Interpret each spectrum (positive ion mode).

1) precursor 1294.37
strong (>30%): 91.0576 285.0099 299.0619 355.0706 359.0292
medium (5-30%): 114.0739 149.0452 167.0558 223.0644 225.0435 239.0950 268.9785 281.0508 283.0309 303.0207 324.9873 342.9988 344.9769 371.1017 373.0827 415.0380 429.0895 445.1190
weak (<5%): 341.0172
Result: Likely siloxane background ion. Confidence 0.95. Eluted at 720 s.

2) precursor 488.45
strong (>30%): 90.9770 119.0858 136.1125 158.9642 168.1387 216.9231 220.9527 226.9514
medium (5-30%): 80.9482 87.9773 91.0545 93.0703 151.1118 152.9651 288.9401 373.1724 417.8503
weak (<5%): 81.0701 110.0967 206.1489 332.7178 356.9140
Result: Unknown. Eluted at 722 s.

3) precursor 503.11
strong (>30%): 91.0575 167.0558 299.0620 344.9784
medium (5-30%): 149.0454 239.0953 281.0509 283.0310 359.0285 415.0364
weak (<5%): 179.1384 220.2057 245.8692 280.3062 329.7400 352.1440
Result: Likely siloxane background ion. Confidence 0.95. Eluted at 726 s.

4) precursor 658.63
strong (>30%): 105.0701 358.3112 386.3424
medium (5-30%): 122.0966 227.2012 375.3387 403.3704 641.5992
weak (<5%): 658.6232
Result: No annotation. Eluted at 728 s.

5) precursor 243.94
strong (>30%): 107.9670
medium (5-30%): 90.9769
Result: Likely inorganic or metal-containing ion. Confidence 0.80. Eluted at 731 s.

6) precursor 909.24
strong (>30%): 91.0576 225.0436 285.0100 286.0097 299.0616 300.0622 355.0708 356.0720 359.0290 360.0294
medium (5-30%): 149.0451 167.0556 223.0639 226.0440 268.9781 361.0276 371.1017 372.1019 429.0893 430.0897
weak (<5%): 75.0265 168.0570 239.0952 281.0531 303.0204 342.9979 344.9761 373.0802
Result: Likely siloxane background ion. Confidence 0.95. Eluted at 733 s.

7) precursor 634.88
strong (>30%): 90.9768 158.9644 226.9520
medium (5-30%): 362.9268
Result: Likely inorganic or metal-containing ion. Confidence 0.80. Eluted at 734 s.

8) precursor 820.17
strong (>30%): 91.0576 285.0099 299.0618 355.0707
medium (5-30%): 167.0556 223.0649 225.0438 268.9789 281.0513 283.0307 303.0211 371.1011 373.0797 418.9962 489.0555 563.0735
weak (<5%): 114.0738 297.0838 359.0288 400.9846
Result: Likely siloxane background ion. Confidence 0.95. Eluted at 746 s.

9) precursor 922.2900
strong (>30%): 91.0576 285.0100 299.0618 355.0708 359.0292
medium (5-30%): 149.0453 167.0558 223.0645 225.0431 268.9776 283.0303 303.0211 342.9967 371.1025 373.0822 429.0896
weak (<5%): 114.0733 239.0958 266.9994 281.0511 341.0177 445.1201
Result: Likely siloxane background ion. Confidence 0.95. Eluted at 760 s.

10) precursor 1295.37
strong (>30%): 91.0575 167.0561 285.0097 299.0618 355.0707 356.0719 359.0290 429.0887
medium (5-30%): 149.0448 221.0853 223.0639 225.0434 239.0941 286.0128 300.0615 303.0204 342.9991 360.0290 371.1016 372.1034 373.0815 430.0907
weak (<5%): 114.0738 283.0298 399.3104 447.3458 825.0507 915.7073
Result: Likely siloxane background ion. Confidence 0.95. Eluted at 769 s.

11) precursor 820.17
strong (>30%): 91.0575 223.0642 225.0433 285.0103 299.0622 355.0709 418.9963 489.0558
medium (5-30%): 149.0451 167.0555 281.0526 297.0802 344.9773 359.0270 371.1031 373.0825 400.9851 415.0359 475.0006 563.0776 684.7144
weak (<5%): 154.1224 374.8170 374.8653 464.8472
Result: Likely siloxane background ion. Confidence 0.95. Eluted at 772 s.

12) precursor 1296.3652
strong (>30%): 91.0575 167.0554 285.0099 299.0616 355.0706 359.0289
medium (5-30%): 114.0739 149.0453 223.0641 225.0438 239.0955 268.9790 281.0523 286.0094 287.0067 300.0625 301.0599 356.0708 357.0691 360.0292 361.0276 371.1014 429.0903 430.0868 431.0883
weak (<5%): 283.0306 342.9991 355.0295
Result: Likely siloxane background ion. Confidence 0.95. Eluted at 775 s.

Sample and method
Acquired on: Q Exactive
Study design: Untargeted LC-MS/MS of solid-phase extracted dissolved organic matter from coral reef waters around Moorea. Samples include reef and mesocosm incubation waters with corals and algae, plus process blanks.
Sample: run type: blank
Project: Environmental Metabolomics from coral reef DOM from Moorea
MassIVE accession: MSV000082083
